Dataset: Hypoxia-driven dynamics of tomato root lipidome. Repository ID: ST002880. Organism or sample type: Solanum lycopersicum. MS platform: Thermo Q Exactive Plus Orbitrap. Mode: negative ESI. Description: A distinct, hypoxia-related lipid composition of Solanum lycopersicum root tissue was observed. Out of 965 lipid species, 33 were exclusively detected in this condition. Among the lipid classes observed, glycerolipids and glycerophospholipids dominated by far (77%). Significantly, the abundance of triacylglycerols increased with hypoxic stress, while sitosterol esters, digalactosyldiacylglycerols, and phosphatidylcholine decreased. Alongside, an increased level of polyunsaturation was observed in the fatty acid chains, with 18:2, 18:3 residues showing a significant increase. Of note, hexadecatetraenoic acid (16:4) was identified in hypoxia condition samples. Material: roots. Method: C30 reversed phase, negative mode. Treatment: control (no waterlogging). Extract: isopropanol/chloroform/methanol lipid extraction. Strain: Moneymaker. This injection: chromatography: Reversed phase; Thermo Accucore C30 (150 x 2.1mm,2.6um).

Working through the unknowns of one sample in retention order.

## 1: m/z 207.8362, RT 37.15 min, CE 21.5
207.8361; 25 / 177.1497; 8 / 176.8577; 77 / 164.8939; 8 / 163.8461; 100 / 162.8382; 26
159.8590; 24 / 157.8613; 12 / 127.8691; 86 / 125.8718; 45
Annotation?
Likely inorganic or metal-containing ion. Confidence 0.80. The spectrum may be mixed.

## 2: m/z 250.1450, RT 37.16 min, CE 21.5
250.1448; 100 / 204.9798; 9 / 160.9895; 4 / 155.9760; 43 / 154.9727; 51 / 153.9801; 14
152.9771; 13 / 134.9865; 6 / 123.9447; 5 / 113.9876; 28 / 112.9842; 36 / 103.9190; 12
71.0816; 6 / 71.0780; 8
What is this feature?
Likely inorganic or metal-containing ion. Confidence 0.80. The spectrum may be mixed.

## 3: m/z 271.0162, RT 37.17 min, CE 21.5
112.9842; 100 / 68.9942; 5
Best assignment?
Likely inorganic or metal-containing ion. This scan alone may not settle the call. Confidence 0.78.

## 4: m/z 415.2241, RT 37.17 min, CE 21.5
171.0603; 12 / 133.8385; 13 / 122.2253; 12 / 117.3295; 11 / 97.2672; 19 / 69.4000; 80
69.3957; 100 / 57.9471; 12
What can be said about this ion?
Ion formula probably C23H31N2O5-. Much of the strong signal is not assigned to this ion.

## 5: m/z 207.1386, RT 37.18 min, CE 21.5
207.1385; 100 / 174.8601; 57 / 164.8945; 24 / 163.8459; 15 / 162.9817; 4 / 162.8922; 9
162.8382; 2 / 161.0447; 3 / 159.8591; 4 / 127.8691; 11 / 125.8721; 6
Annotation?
Ion formula C13H19O2-; adduct and structure open. May be an in-source fragment. The spectrum may be mixed.

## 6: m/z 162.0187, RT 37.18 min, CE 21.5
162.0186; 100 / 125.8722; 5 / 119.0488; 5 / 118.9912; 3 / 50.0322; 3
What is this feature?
Likely inorganic or metal-containing ion. This scan alone may not settle the call. Confidence 0.78. The spectrum may be mixed.

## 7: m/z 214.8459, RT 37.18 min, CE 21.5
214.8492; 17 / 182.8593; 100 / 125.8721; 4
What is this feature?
Likely inorganic or metal-containing ion. Confidence 0.80. The spectrum may be mixed.

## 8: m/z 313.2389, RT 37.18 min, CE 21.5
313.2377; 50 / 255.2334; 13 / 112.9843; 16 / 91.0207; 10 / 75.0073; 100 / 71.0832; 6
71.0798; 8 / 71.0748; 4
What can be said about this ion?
Ion C18H33O4-, likely [M-H]- of C18H34O4; structure open. Much of the strong signal is not assigned to this ion.

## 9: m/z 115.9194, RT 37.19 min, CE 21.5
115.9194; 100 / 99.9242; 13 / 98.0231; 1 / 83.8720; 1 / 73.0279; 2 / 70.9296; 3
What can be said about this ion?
Likely inorganic or metal-containing ion. This scan alone may not settle the call. Confidence 0.78.

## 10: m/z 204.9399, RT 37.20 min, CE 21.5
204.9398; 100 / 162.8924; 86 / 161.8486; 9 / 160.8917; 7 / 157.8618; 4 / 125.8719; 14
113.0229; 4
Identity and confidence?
Likely inorganic or metal-containing ion. Confidence 0.80.

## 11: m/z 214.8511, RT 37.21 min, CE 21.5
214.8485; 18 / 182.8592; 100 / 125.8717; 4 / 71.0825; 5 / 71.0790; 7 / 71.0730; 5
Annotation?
Likely inorganic or metal-containing ion. This scan alone may not settle the call. Confidence 0.78. The spectrum may be mixed.

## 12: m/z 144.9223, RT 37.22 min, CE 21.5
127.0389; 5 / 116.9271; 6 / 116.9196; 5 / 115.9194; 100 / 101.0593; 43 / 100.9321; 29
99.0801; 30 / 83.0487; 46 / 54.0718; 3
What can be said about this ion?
Likely inorganic or metal-containing ion. Confidence 0.80.

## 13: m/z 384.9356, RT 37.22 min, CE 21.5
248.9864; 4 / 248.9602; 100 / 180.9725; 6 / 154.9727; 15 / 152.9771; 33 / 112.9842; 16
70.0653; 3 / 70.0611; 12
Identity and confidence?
Likely inorganic or metal-containing ion. Confidence 0.80.

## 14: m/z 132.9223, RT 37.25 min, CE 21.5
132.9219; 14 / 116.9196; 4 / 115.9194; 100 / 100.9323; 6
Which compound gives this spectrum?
Likely inorganic or metal-containing ion. This scan alone may not settle the call. Confidence 0.74.

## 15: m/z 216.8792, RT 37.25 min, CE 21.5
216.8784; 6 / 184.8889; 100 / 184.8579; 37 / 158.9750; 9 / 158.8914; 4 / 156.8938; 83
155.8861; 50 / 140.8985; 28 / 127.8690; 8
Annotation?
Likely inorganic or metal-containing ion. Confidence 0.80.

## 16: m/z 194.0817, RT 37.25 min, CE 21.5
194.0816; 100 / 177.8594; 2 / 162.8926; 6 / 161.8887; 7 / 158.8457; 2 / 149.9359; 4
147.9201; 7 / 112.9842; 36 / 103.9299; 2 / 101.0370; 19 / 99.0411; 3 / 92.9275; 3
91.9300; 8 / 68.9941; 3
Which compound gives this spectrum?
Likely inorganic or metal-containing ion. This scan alone may not settle the call. Confidence 0.78.

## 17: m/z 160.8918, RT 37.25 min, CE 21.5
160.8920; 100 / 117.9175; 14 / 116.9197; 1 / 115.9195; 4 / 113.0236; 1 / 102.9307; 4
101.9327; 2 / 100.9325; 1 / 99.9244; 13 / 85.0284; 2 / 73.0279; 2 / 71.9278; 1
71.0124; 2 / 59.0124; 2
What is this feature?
Likely inorganic or metal-containing ion. Confidence 0.80. The spectrum may be mixed.

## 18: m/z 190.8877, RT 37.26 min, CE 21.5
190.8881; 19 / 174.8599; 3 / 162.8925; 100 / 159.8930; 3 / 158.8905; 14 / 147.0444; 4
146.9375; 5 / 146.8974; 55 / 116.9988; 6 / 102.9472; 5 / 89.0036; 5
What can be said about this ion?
Likely inorganic or metal-containing ion. Confidence 0.80.

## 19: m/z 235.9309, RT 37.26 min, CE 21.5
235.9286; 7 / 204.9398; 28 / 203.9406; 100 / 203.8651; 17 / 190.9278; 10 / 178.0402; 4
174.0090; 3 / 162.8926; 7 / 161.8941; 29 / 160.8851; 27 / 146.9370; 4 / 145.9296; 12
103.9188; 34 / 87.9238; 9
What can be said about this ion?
Likely inorganic or metal-containing ion. Confidence 0.80. The spectrum may be mixed.

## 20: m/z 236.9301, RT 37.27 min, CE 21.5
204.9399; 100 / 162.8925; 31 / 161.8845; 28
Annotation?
Likely inorganic or metal-containing ion. Confidence 0.80.

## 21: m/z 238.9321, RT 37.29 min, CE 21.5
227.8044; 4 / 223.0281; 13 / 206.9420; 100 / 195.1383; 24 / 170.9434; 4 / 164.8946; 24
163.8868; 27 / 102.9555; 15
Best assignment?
Likely inorganic or metal-containing ion. Confidence 0.80.

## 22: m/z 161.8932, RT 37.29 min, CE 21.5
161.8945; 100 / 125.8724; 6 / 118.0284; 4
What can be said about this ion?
Likely inorganic or metal-containing ion. This scan alone may not settle the call. Confidence 0.78. The spectrum may be mixed.

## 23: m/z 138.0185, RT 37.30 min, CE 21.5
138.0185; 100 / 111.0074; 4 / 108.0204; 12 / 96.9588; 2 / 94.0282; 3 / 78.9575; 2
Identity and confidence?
Likely inorganic or metal-containing ion. This scan alone may not settle the call. Confidence 0.78.

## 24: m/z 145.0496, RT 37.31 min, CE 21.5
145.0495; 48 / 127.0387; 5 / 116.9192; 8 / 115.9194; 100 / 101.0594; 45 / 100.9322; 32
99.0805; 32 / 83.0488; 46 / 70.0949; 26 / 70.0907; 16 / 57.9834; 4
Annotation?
Likely inorganic or metal-containing ion. This scan alone may not settle the call. Confidence 0.78. The spectrum may be mixed.

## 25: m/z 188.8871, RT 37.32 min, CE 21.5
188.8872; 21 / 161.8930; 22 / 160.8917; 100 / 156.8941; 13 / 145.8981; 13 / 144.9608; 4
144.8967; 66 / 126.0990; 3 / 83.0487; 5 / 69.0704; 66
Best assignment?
Likely inorganic or metal-containing ion. Confidence 0.80.

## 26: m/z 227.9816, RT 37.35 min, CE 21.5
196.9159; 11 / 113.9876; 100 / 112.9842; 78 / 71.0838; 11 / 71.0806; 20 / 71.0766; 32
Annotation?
Likely inorganic or metal-containing ion. Confidence 0.80.

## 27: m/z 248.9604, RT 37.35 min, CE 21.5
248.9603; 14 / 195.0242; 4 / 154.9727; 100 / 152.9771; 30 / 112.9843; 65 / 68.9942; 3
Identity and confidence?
Likely inorganic or metal-containing ion. Confidence 0.80.

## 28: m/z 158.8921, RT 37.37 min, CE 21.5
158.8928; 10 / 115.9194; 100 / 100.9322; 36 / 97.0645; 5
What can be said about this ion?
Likely inorganic or metal-containing ion. Confidence 0.80. The spectrum may be mixed.

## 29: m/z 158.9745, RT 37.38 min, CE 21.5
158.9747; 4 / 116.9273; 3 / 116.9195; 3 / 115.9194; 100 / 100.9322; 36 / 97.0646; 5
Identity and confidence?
Likely inorganic or metal-containing ion. Confidence 0.80.
